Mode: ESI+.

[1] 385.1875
83.050|5 [C5H7O+]; 85.029|20 [C4H5O2+]; 93.070|21 [C7H9+]; 97.029|5 [C5H5O2+];
105.070|12 [C8H9+]; 109.065|6 [C7H9O+]; 121.065|44 [C8H9O+]; 127.039|5 [C6H7O3+];
137.096|6 [C9H13O+]; 145.101|5 [C11H13+]; 149.097|50 [C10H13O+]; 157.101|6 [C12H13+];
159.117|15 [C12H15+]; 163.112|5 [C11H15O+]; 175.112|29 [C12H15O+]; 177.128|15 [C12H17O+];
187.111|23 [C13H15O+]; 189.128|22 [C13H17O+]; 193.123|20 [C12H17O2+]; 205.123|23 [C13H17O2+];
207.138|6 [C13H19O2+]; 223.133|100 [C13H19O3+]
Result: Best ion formula, uncertain: C19H29O8+. Estimated probability 0.77. RT = 1.4 min

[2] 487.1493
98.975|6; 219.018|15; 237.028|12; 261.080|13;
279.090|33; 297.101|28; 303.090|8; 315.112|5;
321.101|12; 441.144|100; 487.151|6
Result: Formula candidates: C18H33O11P2+ 0.24. Mass differences fit CH2O2 to 441.144. RT = 1.4 min

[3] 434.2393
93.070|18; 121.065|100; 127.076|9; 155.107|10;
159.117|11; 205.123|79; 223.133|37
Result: Formula candidates: C20H36NO9+ 0.88; C21H40NO4S2+ 0.09. The first would be C20H32O9 as [M+NH4]+. Under C20H36NO9+: assigned ions: 223.133 C13H19O3+, 205.123 C13H17O2+, 159.117 C12H15+, 155.107 C9H15O2+, 127.076 C7H11O2+, 121.065 C8H9O+, 93.070 C7H9+. RT = 1.4 min

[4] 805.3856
93.070|9 [C7H9+]; 121.065|88 [C8H9O+]; 127.075|5 [C7H11O2+]; 144.018|4;
155.107|10 [C9H15O2+]; 159.117|7 [C12H15+]; 187.111|6 [C13H15O+]; 205.122|100 [C13H17O2+];
223.133|59 [C13H19O3+]; 241.143|7 [C13H21O4+]; 259.310|5; 307.338|6;
317.689|5; 338.022|5; 606.488|5
Result: Best ion formula, uncertain: C38H61O18+. Estimated probability 0.71. RT = 1.5 min

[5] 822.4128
93.070|13 [C7H9+]; 121.065|84 [C8H9O+]; 127.075|7 [C7H11O2+]; 155.106|12 [C9H15O2+];
159.117|11 [C12H15+]; 187.112|6 [C13H15O+]; 205.123|100 [C13H17O2+]; 223.133|71 [C13H19O3+];
241.144|24 [C13H21O4+]; 403.197|7 [C19H31O9+]
Result: Best ion formula, uncertain: C38H64NO18+. Another ion of the same compound would help confirm this. Estimated probability 0.61. RT = 1.5 min

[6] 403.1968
83.049|5 [C5H7O+]; 93.070|25 [C7H9+]; 121.065|100 [C8H9O+]; 127.075|7 [C7H11O2+];
149.096|4 [C10H13O+]; 155.107|7 [C9H15O2+]; 159.117|11 [C12H15+]; 177.128|4 [C12H17O+];
187.112|5 [C13H15O+]; 205.123|49 [C13H17O2+]; 223.133|13 [C13H19O3+]
Result: C19H31O9+; most likely C19H30O9 as [M+H]+. No structure assigned. Estimated probability 0.84. RT = 1.5 min

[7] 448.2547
83.049|6 [C5H7O+]; 93.070|18 [C7H9+]; 121.065|100 [C8H9O+]; 127.075|8 [C7H11O2+];
137.096|4 [C9H13O+]; 155.107|13 [C9H15O2+]; 159.117|14 [C12H15+]; 177.128|4 [C12H17O+];
187.112|7 [C13H15O+]; 205.123|95 [C13H17O2+]; 223.133|48 [C13H19O3+]; 241.144|7 [C13H21O4+]
Result: Best ion formula, uncertain: C21H38NO9+. Estimated probability 0.60. RT = 1.5 min

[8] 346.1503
81.034|5 [C5H5O+]; 85.029|100 [C4H5O2+]; 97.029|30 [C5H5O2+]; 99.044|6 [C5H7O2+];
107.049|93 [C7H7O+]; 109.028|10 [C6H5O2+]; 121.065|5 [C8H9O+]; 127.039|35 [C6H7O3+];
145.050|45 [C6H9O4+]; 149.060|42 [C9H9O2+]; 166.087|7 [C9H12NO2+]; 167.071|14 [C9H11O3+];
173.060|9 [C11H9O2+]; 180.087|19 [C6H14NO5+]; 184.097|6 [C9H14NO3+]; 215.070|14 [C13H11O3+];
233.081|12 [C13H13O4+]; 275.092|6 [C15H15O5+ (loss of H9NO3)]; 346.151|6 [C15H24NO8+ precursor]
Result: Tentatively O=C(O)CCc1ccc(OC2OC(CO)C(O)C(O)C2O)cc1 or a related isomer (C15H20O8, [M+NH4]+). Class: Organooxygen compounds. Estimated probability 0.59. RT = 1.5 min.
Candidates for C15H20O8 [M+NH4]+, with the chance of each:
59% O=C(O)CCc1ccc(OC2OC(CO)C(O)C(O)C2O)cc1
11% COC(=O)Cc1ccc(OC2OC(CO)C(O)C(O)C2O)cc1
4% Dihydromelilotoside, O=C(O)CCc1ccccc1OC1OC(CO)C(O)C(O)C1O
26% other

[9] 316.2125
85.065|4 [C5H9O+]; 99.044|5 [C5H7O2+]; 102.092|4 [C5H12NO+]; 115.039|5 [C5H7O3+];
123.117|4 [C9H15+]; 154.087|12 [C8H12NO2+]; 159.066|23 [C7H11O4+]; 176.092|23 [C7H14NO4+];
216.124|88 [C10H18NO4+]; 316.212|100 [C16H30NO5+ precursor]
Result: Tentatively COC(=O)CCC(=O)OCCN1C(C)(C)CC(O)CC1(C)C (C16H29NO5, [M+H]+). Estimated probability 0.66. RT = 1.5 min.
Candidates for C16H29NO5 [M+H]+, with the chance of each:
66% COC(=O)CCC(=O)OCCN1C(C)(C)CC(O)CC1(C)C
6% C=C(CC(=O)OC)OOCCN1C(C)(C)CC(O)CC1(C)C
3% COC(=O)CCC(=O)OCCN1C(C)(C)CCC(O)C1(C)C
25% other

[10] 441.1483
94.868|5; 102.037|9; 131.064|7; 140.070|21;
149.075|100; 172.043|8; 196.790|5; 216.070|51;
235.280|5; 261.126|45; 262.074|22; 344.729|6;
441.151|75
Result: Formula candidates: C23H25N2O5S+ 0.73. The first would be C23H24N2O5S as [M+H]+. Under C23H25N2O5S+: fragment formulas: 216.070 C9H14NO3S+, 172.043 C7H10NO2S+, 149.075 C5H13N2OS+, 140.070 C7H10NO2+, 131.064 C5H11N2S+, 102.037 C4H8NS+. RT = 1.5 min

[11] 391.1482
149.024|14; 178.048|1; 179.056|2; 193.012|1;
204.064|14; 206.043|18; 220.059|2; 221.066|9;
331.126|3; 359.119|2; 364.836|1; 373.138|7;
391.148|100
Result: Mass differences fit H2O to 373.138. RT = 1.6 min

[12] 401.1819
81.070|45 [C6H9+]; 83.049|21 [C5H7O+]; 91.054|15 [C7H7+]; 93.070|100 [C7H9+];
95.049|9 [C6H7O+]; 97.065|12 [C6H9O+]; 101.060|9 [C5H9O2+]; 107.049|10 [C7H7O+];
109.065|25 [C7H9O+]; 119.049|18 [C8H7O+]; 133.101|15 [C10H13+]; 135.081|10 [C9H11O+];
135.117|13 [C10H15+]; 137.060|85 [C8H9O2+]; 145.101|12 [C11H13+]; 147.117|20 [C11H15+];
157.102|10 [C12H13+]; 161.097|12 [C11H13O+]; 163.112|11 [C11H15O+]; 173.096|17 [C12H13O+];
175.112|39 [C12H15O+]; 179.107|11 [C11H15O2+]; 191.107|28 [C12H15O2+]; 193.123|36 [C12H17O2+];
203.107|22 [C13H15O2+]; 221.118|54 [C13H17O3+]; 239.128|80 [C13H19O4+]; 401.178|21 [C19H29O9+ precursor]
Result: C19H29O9+; most likely C19H28O9 as [M+H]+. No structure assigned. Estimated probability 0.78. RT = 1.6 min

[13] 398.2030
81.070|8 [C6H9+]; 85.029|100 [C4H5O2+]; 87.044|26 [C4H7O2+]; 93.070|10 [C7H9+];
97.029|95 [C5H5O2+]; 109.029|8 [C6H5O2+]; 111.081|14 [C7H11O+]; 115.039|82 [C5H7O3+];
127.039|49 [C6H7O3+]; 133.050|68 [C5H9O4+]; 145.050|86 [C6H9O4+]; 150.076|5 [C5H12NO4+];
153.091|8 [C9H13O2+]; 163.061|25 [C6H11O5+]; 165.091|13 [C10H13O2+]; 183.102|11 [C10H15O3+];
195.102|13 [C11H15O3+]; 201.112|9 [C10H17O4+]; 213.113|12 [C11H17O4+]; 219.124|8 [C10H19O5+];
223.060|10; 241.072|10; 259.081|8
Result: Tentatively C=C(C)CCOC1OC(COC2OCC(O)C(O)C2O)C(O)C(O)C1O or a related isomer (C16H28O10, [M+NH4]+). Class: Fatty Acyls. Estimated probability 0.52. RT = 1.7 min.
Candidates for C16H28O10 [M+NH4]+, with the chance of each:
8% C=C(C)CCOC1OC(COC2OCC(O)C(O)C2O)C(O)C(O)C1O
5% C=C(C)CCOC1OC(COC2OC(CO)C(O)C2O)C(O)C(O)C1O
5% CCC=CCOC1OC(COC2OCC(O)C(O)C2O)C(O)C(O)C1O
82% other

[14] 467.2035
85.029|7 [C4H5O2+]; 138.091|39 [C8H12NO+]; 140.071|30 [C7H10NO2+]; 166.087|67 [C9H12NO2+];
176.071|6 [C10H10NO2+]; 212.094|7; 213.104|7; 216.103|8 [C13H14NO2+];
218.119|10 [C13H16NO2+]; 241.134|12 [C15H17N2O+]; 242.118|4 [C15H16NO2+]; 246.113|25 [C14H16NO3+];
256.121|4; 259.144|5 [C15H19N2O2+]; 260.128|38 [C15H18NO3+]; 269.129|67 [C16H17N2O2+];
274.131|7; 287.139|14 [C16H19N2O3+]; 288.124|16 [C16H18NO4+]; 305.150|100 [C16H21N2O4+]
Result: Best ion formula, uncertain: C22H31N2O9+. Estimated probability 0.62. RT = 1.7 min

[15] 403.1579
91.054|1 [C7H7+]; 93.070|3 [C7H9+]; 105.070|1 [C8H9+]; 107.086|1 [C8H11+];
109.065|1 [C7H9O+]; 109.101|1 [C8H13+]; 119.085|1 [C9H11+]; 121.065|6 [C8H9O+];
123.080|1 [C8H11O+]; 133.100|1 [C10H13+]; 135.080|1 [C9H11O+]; 137.096|19 [C9H13O+];
145.102|2 [C11H13+]; 149.060|11 [C9H9O2+]; 159.117|4 [C12H15+]; 161.096|1 [C11H13O+];
163.112|1 [C11H15O+]; 175.112|3 [C12H15O+]; 187.111|1 [C13H15O+]; 193.123|1 [C12H17O2+];
205.123|11 [C13H17O2+]; 223.133|6 [C13H19O3+]; 241.142|1 [C11H22NaO4+]; 271.115|1 [C11H20NaO6+];
278.799|1; 333.078|5 [C11H18NaO10+ (loss of C5H10)]; 335.094|4 [C11H20NaO10+ (loss of C5H8)]; 403.157|100 [C16H28NaO10+ precursor]
Result: Best ion formula, uncertain: C16H28NaO10+. A better scan would help confirm this. Estimated probability 0.74. RT = 1.7 min

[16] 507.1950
85.028|2 [C4H5O2+]; 85.989|1; 108.046|1; 163.061|6 [C6H11O5+];
170.058|1 [C9H9NNaO+]; 174.149|3 [C9H20NO2+]; 201.037|2 [C6H10NaO6+]; 203.053|9 [C6H12NaO6+];
245.064|6 [C8H14NaO7+]; 285.121|3 [C14H18N2NaO3+]; 291.113|1; 309.122|1 [C16H18N2NaO3+];
327.134|3; 350.121|5 [C15H21NNaO7+]; 471.175|15; 489.186|19 [C22H30N2NaO9+ (loss of H2O)];
507.196|100 [C22H32N2NaO10+ precursor]
Result: C22H32N2NaO10+; most likely C22H32N2O10 as [M+Na]+. No structure assigned. Estimated probability 0.87. RT = 1.7 min

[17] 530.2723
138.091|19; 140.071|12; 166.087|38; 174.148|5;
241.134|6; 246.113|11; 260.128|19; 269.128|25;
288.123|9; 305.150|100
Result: Formula candidates: C24H40N3O10+ 0.18; C25H44N3O5S2+ 0.11. Low-mass fragments fit 140.071 C7H10NO2+, 138.091 C8H12NO+. RT = 1.7 min

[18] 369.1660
110.060|5 [C6H8NO+]; 136.076|12 [C8H10NO+]; 164.071|100 [C9H10NO2+]; 182.081|87 [C9H12NO3+]
Result: Best ion formula, uncertain: C17H25N2O7+. Another ion of the same compound would help confirm this. Estimated probability 0.90. RT = 1.7 min

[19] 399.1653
85.029|23 [C4H5O2+]; 103.054|13 [C8H7+]; 127.039|9 [C6H7O3+]; 131.049|100 [C9H7O+];
148.052|18 [C9H8O2+•]; 163.076|62 [C10H11O2+]; 237.111|7; 399.162|13 [C19H27O9+ precursor]
Result: Tentatively COc1cc(C=CCO)ccc1OC(CO)COC1OC(CO)C(O)C(O)C1O or a related isomer (C19H28O10, [M+H-H2O]+). Estimated probability 0.51. RT = 1.8 min.
Candidates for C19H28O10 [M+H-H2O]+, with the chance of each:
14% COc1cc(C=CCO)ccc1OC(CO)COC1OC(CO)C(O)C(O)C1O
4% COc1cc(C=CCOC(CO)COC2OC(CO)C(O)C(O)C2O)ccc1O
82% other

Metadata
Species: Cucumis melo
MS platform: Q Exactive
Sample: material: leaf 4; treatment: Bacillus FZB42
Study: bacterized plants
